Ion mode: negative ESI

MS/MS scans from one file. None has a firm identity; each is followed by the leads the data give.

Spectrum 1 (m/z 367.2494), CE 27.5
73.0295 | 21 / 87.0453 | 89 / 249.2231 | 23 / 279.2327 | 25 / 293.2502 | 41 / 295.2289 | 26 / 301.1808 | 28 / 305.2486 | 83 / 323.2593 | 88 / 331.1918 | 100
Ion C21H35O5-, likely [M-H]- of C21H36O5; structure open.
Peak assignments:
  73.0295: C3H5O2-
  87.0453: C4H7O2-
  249.2231: C17H29O- (loss of C4H6O4)
  279.2327: C18H31O2- (loss of C3H4O3)
  295.2289: C18H31O3- (loss of C3H4O2)
  301.1808: C19H25O3- (loss of C2H10O2)
  305.2486: C20H33O2- (loss of CH2O3)
  323.2593: C20H35O3- (loss of CO2)

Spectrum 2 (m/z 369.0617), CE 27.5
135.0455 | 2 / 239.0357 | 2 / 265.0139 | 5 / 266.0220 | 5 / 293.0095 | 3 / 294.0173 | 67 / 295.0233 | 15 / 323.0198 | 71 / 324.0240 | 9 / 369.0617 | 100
Ion formula probably C19H13O8-.

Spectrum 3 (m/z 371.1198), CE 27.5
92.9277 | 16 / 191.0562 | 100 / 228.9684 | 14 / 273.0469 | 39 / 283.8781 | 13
Ion formula probably C13H23O12-.
Possible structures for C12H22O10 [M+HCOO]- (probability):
  Neohesperidose, CC1OC(OC2C(O)OC(CO)C(O)C2O)C(O)C(O)C1O: 0.14
  not listed: 0.86
Peak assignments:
  191.0562: C7H11O6- (loss of C6H12O6)
  273.0469: C7H13O11- (loss of C6H10O)

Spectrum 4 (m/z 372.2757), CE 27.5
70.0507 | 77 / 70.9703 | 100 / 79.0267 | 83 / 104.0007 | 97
Ion formula probably C20H38NO5-. Some main peaks are unassigned, so the spectrum may be mixed.

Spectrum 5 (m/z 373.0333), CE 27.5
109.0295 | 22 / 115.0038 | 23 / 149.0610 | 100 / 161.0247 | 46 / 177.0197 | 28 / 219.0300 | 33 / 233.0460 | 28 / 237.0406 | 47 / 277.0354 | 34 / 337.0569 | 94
Ion C15H14ClO9-, likely [M+Cl]- of C15H14O9; structure open.
Possible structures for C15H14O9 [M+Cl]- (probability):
  O=C1CC(c2ccc(O)c(O)c2)C2(O1)C(=O)OC1C(O)COC12O (in silico): 0.07
  O=C1CC(c2cc(O)cc(O)c2)C2(O1)C(=O)OC1C(O)COC12O: 0.06
  O=C1CC(c2ccc(O)c(O)c2)C2(O1)C(=O)OC(C(O)CO)C2=O (in silico): 0.04
  not listed: 0.83
Peak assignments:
  109.0295: C6H5O2-
  115.0038: C4H3O4-
  149.0610: C9H9O2-
  161.0247: C9H5O3-
  177.0197: C9H5O4- (loss of C6H9ClO5)
  219.0300: C11H7O5- (loss of C4H7ClO4)
  233.0460: C12H9O5- (loss of C3H5ClO4)
  237.0406: C11H9O6- (loss of C4H5ClO3)
  277.0354: C13H9O7- (loss of C2H5ClO2)
  337.0569: C15H13O9- (loss of HCl)

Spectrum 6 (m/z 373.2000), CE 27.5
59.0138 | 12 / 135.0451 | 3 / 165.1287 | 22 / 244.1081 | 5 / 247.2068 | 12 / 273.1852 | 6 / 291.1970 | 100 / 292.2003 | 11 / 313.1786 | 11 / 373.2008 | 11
Losses from the precursor: C2H4O2 to 313.1786. Low-mass fragments fit 165.1287 C11H17O-, 59.0138 C2H3O2-. No confident formula. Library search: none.

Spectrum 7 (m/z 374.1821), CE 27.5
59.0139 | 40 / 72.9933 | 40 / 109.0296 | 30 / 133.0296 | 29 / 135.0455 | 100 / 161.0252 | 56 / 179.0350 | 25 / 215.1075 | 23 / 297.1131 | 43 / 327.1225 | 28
Ion formula probably C17H28NO8-.
Peak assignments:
  59.0139: C2H3O2-
  72.9933: C2HO3-
  109.0296: C6H5O2-
  133.0296: C8H5O2-
  135.0455: C8H7O2-
  161.0252: C9H5O3-
  179.0350: C9H7O4- (loss of C8H21NO4)
  215.1075: C14H15O2- (loss of C3H13NO6)

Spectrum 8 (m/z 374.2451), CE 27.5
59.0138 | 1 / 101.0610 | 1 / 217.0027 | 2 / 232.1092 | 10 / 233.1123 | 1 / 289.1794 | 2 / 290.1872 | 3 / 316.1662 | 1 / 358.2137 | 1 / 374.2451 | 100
Ion C21H32N3O3-, likely [M-H]- of C21H33N3O3; structure open. Likely class: Benzene and substituted derivatives.
Possible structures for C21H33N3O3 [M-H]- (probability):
  CC(C)(C)C(=O)Nc1cc(NC(=O)C(C)(C)C)cc(NC(=O)C(C)(C)C)c1: 0.47
  CC(C)(C)C(=O)Nc1ccc(NC(=O)C(C)(C)C)c(NC(=O)C(C)(C)C)c1: 0.04
  N-[3,5-bis(2-methylbutanoylamino)phenyl]-2-methylbutanamide, CCC(C)C(=O)Nc1cc(NC(=O)C(C)CC)cc(NC(=O)C(C)CC)c1: 0.04
  not listed: 0.45
Peak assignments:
  59.0138: C2H3O2-
  101.0610: C5H9O2-
  232.1092: C12H14N3O2- (loss of C9H18O)
  289.1794: C16H23N3O2-•
  290.1872: C16H24N3O2- (loss of C5H8O)
  316.1662: C17H22N3O3- (loss of C4H10)
  358.2137: C20H28N3O3- (loss of CH4)
  374.2451: precursor

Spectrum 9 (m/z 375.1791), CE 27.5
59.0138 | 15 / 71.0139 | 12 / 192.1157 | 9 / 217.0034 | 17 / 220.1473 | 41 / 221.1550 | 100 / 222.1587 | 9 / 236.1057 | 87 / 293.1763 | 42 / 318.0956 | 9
Low-mass fragments fit 71.0139 C3H3O2-, 59.0138 C2H3O2-. No confident formula. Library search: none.

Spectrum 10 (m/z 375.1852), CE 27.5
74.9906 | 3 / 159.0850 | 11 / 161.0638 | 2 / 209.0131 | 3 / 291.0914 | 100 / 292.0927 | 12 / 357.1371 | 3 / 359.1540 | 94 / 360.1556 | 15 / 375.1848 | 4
Tentative formulas, best first: C18H31O6S- 0.10. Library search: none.

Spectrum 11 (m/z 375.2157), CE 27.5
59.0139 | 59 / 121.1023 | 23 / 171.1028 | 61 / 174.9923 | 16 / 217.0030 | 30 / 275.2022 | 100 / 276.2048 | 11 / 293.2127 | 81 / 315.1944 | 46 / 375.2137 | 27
Losses from the precursor: C2H4O2 to 315.1944. Low-mass fragments fit 171.1028 C9H15O3-, 121.1023 C9H13-, 59.0139 C2H3O2-. No confident formula. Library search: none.

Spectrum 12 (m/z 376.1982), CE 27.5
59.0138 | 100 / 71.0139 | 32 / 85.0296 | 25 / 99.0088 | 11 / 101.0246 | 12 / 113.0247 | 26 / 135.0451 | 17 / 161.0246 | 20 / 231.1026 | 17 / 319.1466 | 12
Tentative formulas, best first: C17H30NO8- 0.73. If C17H30NO8-: main product ions: 231.1026 C14H15O3-, 161.0246 C9H5O3-, 135.0451 C8H7O2-, 113.0247 C5H5O3-, 101.0246 C4H5O3-, 99.0088 C4H3O3-, 85.0296 C4H5O2-, 71.0139 C3H3O2-, 59.0138 C2H3O2-. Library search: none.

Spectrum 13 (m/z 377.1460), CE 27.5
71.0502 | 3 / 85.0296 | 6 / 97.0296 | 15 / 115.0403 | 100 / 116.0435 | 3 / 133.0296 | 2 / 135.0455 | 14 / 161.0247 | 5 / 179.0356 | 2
Tentative formulas, best first: C16H25O10- 0.58; C17H29O5S2- 0.10. If C16H25O10-: main product ions: 161.0247 C9H5O3-, 135.0455 C8H7O2-, 115.0403 C5H7O3-, 97.0296 C5H5O2-, 85.0296 C4H5O2-. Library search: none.

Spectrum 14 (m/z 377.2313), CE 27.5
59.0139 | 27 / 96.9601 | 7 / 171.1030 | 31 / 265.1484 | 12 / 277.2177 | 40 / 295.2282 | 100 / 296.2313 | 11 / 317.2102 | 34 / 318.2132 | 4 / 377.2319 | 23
Losses from the precursor: C2H4O2 to 317.2102. Low-mass fragments fit 171.1030 C9H15O3-, 59.0139 C2H3O2-. No confident formula. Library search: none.

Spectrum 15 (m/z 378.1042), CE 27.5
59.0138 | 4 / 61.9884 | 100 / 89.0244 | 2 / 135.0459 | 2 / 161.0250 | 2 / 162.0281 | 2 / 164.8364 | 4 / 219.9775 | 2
Tentative formulas, best first: C14H20NO11- 0.88. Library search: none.

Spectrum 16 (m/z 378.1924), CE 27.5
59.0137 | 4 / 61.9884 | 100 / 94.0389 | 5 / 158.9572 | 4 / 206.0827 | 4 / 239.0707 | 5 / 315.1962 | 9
Ion formula probably C20H28NO6-.
Peak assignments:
  59.0137: C2H3O2-

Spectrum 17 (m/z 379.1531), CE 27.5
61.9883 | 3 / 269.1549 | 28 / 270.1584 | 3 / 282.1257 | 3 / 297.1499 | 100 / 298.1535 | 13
Tentative formulas, best first: C15H27N2O7S- 0.10. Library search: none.

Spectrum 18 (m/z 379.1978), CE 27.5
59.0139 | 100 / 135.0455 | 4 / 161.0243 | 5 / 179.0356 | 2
Tentative formulas, best first: C17H31O9- 0.90. If C17H31O9-: assigned ions: 161.0243 C9H5O3-, 59.0139 C2H3O2-. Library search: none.

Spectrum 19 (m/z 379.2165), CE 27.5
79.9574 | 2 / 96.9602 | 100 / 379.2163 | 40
Ion C18H35O6S-, likely [M-H]- of C18H36O6S; structure open.
Possible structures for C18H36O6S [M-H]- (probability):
  10-sulfooxyoctadecanoic acid, CCCCCCCCC(CCCCCCCCC(=O)O)OS(=O)(=O)O: 0.16
  9-sulfooxyoctadecanoic acid, CCCCCCCCCC(CCCCCCCC(=O)O)OS(=O)(=O)O: 0.14
  CCCCCCC(CCCCCCCCCCC(=O)O)OS(=O)(=O)O (in silico): 0.07
  not listed: 0.63
Peak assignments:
  96.9602: HO4S-
  379.2163: precursor

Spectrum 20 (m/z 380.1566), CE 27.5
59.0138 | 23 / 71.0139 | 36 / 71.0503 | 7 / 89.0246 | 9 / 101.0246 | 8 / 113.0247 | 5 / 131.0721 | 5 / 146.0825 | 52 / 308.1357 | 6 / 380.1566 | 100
[M-H]- of C15H27NO10; probably CC(C)(COC1OC(CO)C(O)C(O)C1O)C(O)C(=O)NCCC(=O)O or a near isomer.
Possible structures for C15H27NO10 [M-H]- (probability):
  CC(C)(COC1OC(CO)C(O)C(O)C1O)C(O)C(=O)NCCC(=O)O: 0.70
  not listed: 0.30
Peak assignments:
  59.0138: C2H3O2-
  71.0139: C3H3O2-
  71.0503: C4H7O-
  89.0246: C3H5O3-
  101.0246: C4H5O3-
  113.0247: C5H5O3-
  131.0721: C6H11O3-
  146.0825: C6H12NO3-
  308.1357: C12H22NO8- (loss of C3H4O2)
  380.1566: precursor

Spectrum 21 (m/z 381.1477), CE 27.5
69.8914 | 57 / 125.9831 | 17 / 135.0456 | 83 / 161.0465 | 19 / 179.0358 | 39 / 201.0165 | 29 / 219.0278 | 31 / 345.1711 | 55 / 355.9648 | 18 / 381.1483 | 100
Ion formula probably C20H26ClO5-.
Peak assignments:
  135.0456: C8H7O2-
  161.0465: C6H9O5-
  179.0358: C9H7O4-
  345.1711: C20H25O5- (loss of HCl)
  381.1483: precursor

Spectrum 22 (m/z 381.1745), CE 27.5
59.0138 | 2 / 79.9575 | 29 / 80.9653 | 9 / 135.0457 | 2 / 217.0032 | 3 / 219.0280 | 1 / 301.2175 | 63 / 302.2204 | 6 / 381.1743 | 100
Ion C20H29O5S-, likely [M-H]- of C20H30O5S; structure open.
Peak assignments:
  80.9653: HO3S-
  301.2175: C20H29O2- (loss of SO3)
  381.1743: precursor

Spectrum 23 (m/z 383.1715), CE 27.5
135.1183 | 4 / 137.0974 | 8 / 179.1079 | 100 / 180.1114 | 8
Ion C19H27O8-, likely [M-H]- of C19H28O8; structure open.
Peak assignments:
  135.1183: C10H15-
  137.0974: C9H13O-
  179.1079: C11H15O2-

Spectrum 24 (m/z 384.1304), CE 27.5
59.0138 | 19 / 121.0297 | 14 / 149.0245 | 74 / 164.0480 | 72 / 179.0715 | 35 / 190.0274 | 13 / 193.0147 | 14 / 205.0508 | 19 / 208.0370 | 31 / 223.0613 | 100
Ion formula probably C17H22NO9-.
Peak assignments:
  59.0138: C2H3O2-
  121.0297: C7H5O2-
  149.0245: C8H5O3-
  164.0480: C9H8O3-•
  179.0715: C10H11O3-
  190.0274: C10H6O4-•
  193.0147: C9H5O5- (loss of C8H17NO4)
  205.0508: C11H9O4- (loss of C6H13NO5)
  208.0370: C10H8O5-•
  223.0613: C11H11O5- (loss of C6H11NO4)

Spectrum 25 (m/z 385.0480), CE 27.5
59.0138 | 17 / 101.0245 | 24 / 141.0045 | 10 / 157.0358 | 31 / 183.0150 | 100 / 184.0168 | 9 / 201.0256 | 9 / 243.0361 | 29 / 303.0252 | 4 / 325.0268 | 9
Low-mass fragments fit 101.0245 C4H5O3-, 59.0138 C2H3O2-. No confident formula. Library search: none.

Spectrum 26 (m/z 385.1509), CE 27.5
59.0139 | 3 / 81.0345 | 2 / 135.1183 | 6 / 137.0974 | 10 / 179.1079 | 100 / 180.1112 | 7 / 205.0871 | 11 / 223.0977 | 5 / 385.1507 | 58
Ion C18H25O9-, likely [M-H]- of C18H26O9; structure open.
Possible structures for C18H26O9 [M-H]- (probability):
  CCCCCc1cc(O)cc(OC2OC(O)C(O)C(O)C2CO)c1C(=O)O: 0.20
  CCCCCc1cc(OC2OC(O)C(O)C(O)C2CO)cc(O)c1C(=O)O: 0.04
  not listed: 0.76
Peak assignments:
  135.1183: C10H15-
  137.0974: C9H13O-
  179.1079: C11H15O2-
  205.0871: C12H13O3- (loss of C6H12O6)
  223.0977: C12H15O4- (loss of C6H10O5)
  385.1507: precursor

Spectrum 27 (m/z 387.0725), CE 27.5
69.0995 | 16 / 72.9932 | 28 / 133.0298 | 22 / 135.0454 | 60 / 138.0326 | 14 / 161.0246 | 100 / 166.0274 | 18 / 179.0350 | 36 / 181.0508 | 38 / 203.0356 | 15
Ion C19H15O9-, likely [M-H]- of C19H16O9; structure open.
Peak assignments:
  72.9932: C2HO3-
  133.0298: C8H5O2-
  135.0454: C8H7O2-
  138.0326: C7H6O3-•
  161.0246: C9H5O3-
  166.0274: C8H6O4-•
  179.0350: C9H7O4-
  181.0508: C9H9O4-
  203.0356: C11H7O4- (loss of C8H8O5)

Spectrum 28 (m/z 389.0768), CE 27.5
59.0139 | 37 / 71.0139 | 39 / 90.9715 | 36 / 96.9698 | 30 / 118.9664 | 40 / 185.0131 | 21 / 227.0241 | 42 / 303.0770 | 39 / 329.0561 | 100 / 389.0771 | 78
Losses from the precursor: C2H4O2 to 329.0561, C3H2O3 to 303.0770, C6H10O5 to 227.0241. Low-mass fragments fit 71.0139 C3H3O2-, 59.0139 C2H3O2-. No confident formula. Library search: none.

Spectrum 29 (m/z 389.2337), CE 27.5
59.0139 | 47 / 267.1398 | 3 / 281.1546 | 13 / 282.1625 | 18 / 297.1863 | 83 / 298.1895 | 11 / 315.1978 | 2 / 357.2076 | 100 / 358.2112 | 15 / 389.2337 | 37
Ion C23H33O5-, likely [M-H]- of C23H34O5; structure open.
Peak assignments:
  59.0139: C2H3O2-
  282.1625: C19H22O2-•
  297.1863: C20H25O2- (loss of C3H8O3)
  357.2076: C22H29O4- (loss of CH4O)
  389.2337: precursor

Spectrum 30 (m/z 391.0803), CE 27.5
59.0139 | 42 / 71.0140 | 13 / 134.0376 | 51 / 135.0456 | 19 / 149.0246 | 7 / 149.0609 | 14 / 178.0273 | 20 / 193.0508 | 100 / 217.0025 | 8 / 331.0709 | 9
Tentatively COc1cc(C=CC(=O)O)ccc1OC1OC(CO)C(O)C(O)C1O or a related isomer (C16H20O9, [M+Cl]-).
Possible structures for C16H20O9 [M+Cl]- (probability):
  COc1cc(C=CC(=O)O)ccc1OC1OC(CO)C(O)C(O)C1O: 0.06
  COc1ccc(C=CC(=O)O)c(OC2OC(CO)C(O)C(O)C2O)c1: 0.05
  not listed: 0.89
Peak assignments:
  59.0139: C2H3O2-
  71.0140: C3H3O2-
  134.0376: C8H6O2-•
  135.0456: C8H7O2-
  149.0246: C8H5O3-
  149.0609: C9H9O2-
  178.0273: C9H6O4-•
  193.0508: C10H9O4- (loss of C6H11ClO5)

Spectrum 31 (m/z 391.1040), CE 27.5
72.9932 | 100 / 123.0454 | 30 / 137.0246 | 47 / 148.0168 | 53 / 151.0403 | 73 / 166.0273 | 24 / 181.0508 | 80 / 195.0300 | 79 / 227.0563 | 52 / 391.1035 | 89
Ion formula probably C19H19O9-.
Peak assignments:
  72.9932: C2HO3-
  123.0454: C7H7O2-
  137.0246: C7H5O3-
  151.0403: C8H7O3-
  166.0273: C8H6O4-•
  181.0508: C9H9O4-
  195.0300: C9H7O5- (loss of C10H12O4)
  227.0563: C10H11O6- (loss of C9H8O3)
  391.1035: precursor

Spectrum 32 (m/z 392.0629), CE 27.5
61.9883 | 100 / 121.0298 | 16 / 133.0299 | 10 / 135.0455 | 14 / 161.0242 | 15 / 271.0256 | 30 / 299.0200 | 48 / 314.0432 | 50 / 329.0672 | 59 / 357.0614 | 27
Tentative formulas, best first: C17H14NO10- 0.87. If C17H14NO10-: fragments: 161.0242 C9H5O3-, 135.0455 C8H7O2-, 133.0299 C8H5O2-, 121.0298 C7H5O2-. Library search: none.

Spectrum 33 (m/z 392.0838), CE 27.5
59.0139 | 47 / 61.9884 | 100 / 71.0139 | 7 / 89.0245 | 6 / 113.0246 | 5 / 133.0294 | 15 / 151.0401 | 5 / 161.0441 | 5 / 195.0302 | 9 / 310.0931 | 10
Low-mass fragments fit 113.0246 C5H5O3-, 89.0245 C3H5O3-, 71.0139 C3H3O2-, 59.0139 C2H3O2-. No confident formula. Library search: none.

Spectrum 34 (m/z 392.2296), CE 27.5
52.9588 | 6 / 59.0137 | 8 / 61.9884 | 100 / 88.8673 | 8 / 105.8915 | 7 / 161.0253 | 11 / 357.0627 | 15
Low-mass fragments fit 59.0137 C2H3O2-. Tentative formulas, best first: C18H34NO8- 0.21. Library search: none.
